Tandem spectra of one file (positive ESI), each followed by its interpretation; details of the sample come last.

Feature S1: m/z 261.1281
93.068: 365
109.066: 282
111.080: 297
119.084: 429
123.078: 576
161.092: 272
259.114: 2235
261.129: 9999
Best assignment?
The ion is C19H17O+. Retention time: 582 s.

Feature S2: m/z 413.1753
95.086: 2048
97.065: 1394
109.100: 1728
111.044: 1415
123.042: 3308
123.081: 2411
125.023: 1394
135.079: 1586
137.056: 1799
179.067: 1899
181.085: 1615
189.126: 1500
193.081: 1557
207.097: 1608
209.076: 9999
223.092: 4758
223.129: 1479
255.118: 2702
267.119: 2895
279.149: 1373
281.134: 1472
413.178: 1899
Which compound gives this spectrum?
Precursor loses C5H8O4 to 281.134, C6H10O4 to 267.119. By mass alone: 95.086 C7H11+. Retention time: 586 s.

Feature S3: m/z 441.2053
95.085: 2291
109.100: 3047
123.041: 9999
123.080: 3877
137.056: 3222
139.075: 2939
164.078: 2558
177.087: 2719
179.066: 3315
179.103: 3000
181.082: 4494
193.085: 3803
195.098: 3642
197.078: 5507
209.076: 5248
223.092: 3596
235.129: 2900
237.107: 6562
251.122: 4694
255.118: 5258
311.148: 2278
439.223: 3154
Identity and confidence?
By mass alone: 95.085 C7H11+. Retention time: 590 s.

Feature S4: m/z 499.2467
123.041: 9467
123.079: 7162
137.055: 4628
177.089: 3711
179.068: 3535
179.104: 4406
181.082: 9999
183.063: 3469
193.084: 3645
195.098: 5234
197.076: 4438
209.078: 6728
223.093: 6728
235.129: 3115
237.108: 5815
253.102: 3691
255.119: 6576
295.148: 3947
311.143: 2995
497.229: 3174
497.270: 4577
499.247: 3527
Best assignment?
Unassigned. Retention time: 597 s.

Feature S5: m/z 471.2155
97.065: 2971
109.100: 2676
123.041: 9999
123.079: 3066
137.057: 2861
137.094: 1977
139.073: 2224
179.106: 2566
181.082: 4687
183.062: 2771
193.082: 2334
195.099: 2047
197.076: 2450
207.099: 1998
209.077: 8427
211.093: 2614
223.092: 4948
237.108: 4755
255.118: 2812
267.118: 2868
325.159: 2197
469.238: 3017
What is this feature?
Precursor loses C6H10O4 to 325.159. Retention time: 599 s.

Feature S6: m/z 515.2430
97.065: 3747 (C6H9O+)
123.041: 9564
123.079: 7048
137.057: 5084
179.067: 3755
181.082: 9999 (C5H13N2O5+)
183.061: 3632
193.081: 3706 (C6H13N2O5+)
195.096: 5450
197.076: 5747
209.078: 7115
223.094: 3140
237.110: 6101
251.123: 2664
253.101: 3327
253.136: 2689
255.118: 7038
267.118: 4177
271.113: 3673
283.262: 3355
325.157: 3009 (C19H21N2O3+)
513.260: 4031
What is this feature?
Tentative composition C21H35N6O9+. The call may need more than this one scan. Retention time: 602 s.

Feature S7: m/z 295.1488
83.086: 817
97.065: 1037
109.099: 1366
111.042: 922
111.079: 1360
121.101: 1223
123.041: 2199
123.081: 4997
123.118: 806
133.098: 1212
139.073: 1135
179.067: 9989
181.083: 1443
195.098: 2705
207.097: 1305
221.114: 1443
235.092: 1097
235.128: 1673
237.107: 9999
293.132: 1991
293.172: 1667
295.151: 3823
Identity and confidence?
Precursor loses C2H4O2 to 235.128, C6H10O5 to 133.098. By mass alone: 123.118 C9H15+, 121.101 C9H13+, 83.086 C6H11+. Retention time: 604 s.

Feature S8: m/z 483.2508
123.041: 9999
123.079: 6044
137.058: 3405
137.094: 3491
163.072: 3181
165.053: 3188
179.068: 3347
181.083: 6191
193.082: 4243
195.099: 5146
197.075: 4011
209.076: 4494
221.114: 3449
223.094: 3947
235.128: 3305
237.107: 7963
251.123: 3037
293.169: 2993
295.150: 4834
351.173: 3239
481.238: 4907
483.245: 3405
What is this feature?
Unassigned. Retention time: 604 s.

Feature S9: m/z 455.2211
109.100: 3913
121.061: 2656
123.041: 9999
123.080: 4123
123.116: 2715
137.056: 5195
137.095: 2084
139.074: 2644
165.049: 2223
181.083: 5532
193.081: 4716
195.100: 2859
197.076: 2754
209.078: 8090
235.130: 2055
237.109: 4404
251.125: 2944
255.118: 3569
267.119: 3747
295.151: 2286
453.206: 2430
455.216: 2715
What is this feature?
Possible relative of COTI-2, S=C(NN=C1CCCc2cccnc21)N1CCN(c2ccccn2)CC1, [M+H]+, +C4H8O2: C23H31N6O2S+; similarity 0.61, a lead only. Retention time: 607 s.

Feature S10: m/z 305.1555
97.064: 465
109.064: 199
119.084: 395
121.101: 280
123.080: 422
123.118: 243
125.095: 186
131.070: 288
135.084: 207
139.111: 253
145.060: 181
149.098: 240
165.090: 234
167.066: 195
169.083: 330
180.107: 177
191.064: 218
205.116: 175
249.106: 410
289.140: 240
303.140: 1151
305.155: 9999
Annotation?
By mass alone: 145.060 C5H9N2O3+, 123.118 C9H15+, 121.101 C9H13+. Retention time: 609 s.

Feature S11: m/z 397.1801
97.065: 1794 (C6H9O+)
109.102: 2084 (C8H13+)
123.041: 4426 (C5H8NaO2+)
123.081: 3564
134.095: 1924
135.117: 1709 (C10H15+)
137.056: 2047
137.095: 2163
179.067: 2593 (C8H12NaO3+)
181.082: 2810
183.060: 2335
193.081: 3110
207.096: 2551
209.077: 6801
223.092: 1954
237.109: 3091 (C11H18NaO4+)
251.088: 1985 (C11H16NaO5+)
267.119: 4030 (C12H20NaO5+)
394.344: 9999
395.168: 1794
395.202: 1911
395.348: 4548
What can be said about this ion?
C18H30NaO8+; most likely C18H30O8 as [M+Na]+. No structure assigned. A better scan would help confirm this. Retention time: 617 s.

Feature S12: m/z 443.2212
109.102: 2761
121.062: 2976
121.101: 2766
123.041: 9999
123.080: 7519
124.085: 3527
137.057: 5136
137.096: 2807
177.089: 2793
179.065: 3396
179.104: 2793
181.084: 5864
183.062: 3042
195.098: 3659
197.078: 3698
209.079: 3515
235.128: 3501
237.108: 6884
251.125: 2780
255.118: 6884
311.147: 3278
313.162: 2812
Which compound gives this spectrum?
By mass alone: 109.102 C8H13+. Retention time: 621 s.

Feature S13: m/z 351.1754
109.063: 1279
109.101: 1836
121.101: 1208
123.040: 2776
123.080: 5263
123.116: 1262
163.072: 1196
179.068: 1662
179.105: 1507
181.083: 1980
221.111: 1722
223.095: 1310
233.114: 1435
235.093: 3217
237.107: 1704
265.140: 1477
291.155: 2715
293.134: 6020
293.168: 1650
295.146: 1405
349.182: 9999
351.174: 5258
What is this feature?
Precursor loses C2H4O2 to 291.155. By mass alone: 109.101 C8H13+. Retention time: 622 s.

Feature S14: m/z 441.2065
123.041: 9999 (C5H8NaO2+)
123.079: 5795
124.085: 3513
137.058: 3161 (C6H10NaO2+)
137.095: 4135 (C7H14NaO+)
139.075: 3420 (C8H11O2+)
165.089: 2759 (C8H14NaO2+)
177.088: 3327 (C9H14NaO2+)
179.066: 4099
179.104: 3747 (C9H16NaO2+)
181.082: 5131 (C8H14NaO3+)
183.063: 4345 (C7H12NaO4+)
193.081: 3950
195.096: 3728
197.077: 3747 (C8H14NaO4+)
209.078: 4802 (C9H14NaO4+)
223.092: 2795
237.109: 6825 (C11H18NaO4+)
251.124: 4272 (C12H20NaO4+)
255.118: 4587
267.119: 3691 (C12H20NaO5+)
439.226: 3579
What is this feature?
C20H34NaO9+; most likely C20H34O9 as [M+Na]+. No structure assigned. A better scan would help confirm this. Retention time: 623 s.

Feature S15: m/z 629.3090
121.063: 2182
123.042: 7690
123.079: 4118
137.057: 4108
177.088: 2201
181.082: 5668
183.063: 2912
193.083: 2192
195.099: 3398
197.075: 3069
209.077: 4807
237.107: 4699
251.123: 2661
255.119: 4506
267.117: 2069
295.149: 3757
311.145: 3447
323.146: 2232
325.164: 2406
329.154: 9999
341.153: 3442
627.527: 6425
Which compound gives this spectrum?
Not annotated. Retention time: 624 s.

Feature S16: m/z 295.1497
95.086: 1832 (C7H11+)
97.064: 1422
105.070: 1069 (C8H9+)
107.086: 1382 (C8H11+)
109.065: 1161 (C7H9O+)
109.101: 1930 (C8H13+)
119.086: 1417 (C9H11+)
121.100: 1776
123.080: 5541
125.061: 1039 (C7H9O2+)
137.095: 2488 (C9H13O+)
149.097: 1039 (C10H13O+)
159.117: 1366 (C12H15+)
179.066: 6889
179.105: 1996 (C9H16NaO2+)
181.084: 1305 (C8H14NaO3+)
235.096: 1499 (C11H16NaO4+ loss of C3H8O)
235.128: 1300
237.108: 9999 (C11H18NaO4+ loss of C3H6O)
293.134: 1872
293.168: 1269
295.149: 3874 (C14H24NaO5+ (precursor))
Annotation?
C14H24NaO5+; most likely C14H24O5 as [M+Na]+. No structure assigned. A better scan would help confirm this. Retention time: 635 s.

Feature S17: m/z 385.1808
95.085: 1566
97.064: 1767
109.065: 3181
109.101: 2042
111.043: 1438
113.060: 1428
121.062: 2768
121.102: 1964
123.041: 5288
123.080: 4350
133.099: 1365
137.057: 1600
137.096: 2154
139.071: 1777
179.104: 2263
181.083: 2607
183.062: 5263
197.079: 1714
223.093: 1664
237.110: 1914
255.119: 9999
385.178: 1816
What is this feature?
By mass alone: 121.102 C9H13+. Retention time: 643 s.

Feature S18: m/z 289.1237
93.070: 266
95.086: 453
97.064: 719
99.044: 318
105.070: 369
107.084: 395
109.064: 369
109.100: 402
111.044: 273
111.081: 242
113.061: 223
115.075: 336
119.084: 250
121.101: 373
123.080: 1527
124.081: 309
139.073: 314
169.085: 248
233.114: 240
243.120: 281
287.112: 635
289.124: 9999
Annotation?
By mass alone: 111.081 C7H11O+, 105.070 C8H9+, 95.086 C7H11+, 93.070 C7H9+. Ranked ion formulas (unconfirmed): C17H21O2S+ (79% of fragment height); C11H22NaO7+ (92% of fragment height). Retention time: 649 s.

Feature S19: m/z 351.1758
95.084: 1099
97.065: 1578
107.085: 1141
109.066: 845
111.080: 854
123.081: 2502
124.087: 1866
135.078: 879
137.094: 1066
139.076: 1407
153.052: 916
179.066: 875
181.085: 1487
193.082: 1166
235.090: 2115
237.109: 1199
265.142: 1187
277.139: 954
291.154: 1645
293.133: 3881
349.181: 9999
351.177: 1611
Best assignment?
Tentative composition C17H28NaO6+. A better scan would help confirm this. Retention time: 653 s.

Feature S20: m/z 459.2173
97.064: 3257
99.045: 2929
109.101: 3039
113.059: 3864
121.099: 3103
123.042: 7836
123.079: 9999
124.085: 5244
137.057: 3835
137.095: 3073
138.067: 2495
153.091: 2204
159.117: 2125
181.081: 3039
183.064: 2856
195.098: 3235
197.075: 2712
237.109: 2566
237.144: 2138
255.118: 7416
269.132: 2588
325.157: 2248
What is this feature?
By mass alone: 159.117 C12H15+, 109.101 C8H13+, 99.045 C5H7O2+. Retention time: 654 s.

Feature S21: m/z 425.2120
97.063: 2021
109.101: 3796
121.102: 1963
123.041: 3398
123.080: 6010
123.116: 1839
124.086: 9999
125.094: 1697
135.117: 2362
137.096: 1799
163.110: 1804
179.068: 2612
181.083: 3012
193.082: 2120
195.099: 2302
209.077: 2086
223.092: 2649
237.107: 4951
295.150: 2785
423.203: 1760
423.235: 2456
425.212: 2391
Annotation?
By mass alone: 121.102 C9H13+. Retention time: 656 s.

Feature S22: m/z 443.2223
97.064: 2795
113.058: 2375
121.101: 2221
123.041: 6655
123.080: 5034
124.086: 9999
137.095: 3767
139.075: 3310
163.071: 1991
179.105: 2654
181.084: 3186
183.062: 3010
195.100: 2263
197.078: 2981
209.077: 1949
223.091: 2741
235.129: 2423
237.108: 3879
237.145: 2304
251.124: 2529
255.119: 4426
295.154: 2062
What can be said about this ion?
No confident match or formula. Retention time: 656 s.

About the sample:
Source: Homo sapiens
Acquired on: maXis
Method: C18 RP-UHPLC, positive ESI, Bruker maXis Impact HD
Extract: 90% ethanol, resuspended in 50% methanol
Material: feces (swab extract)
Study: feeding study
Tags: human, fecal, swab wash test
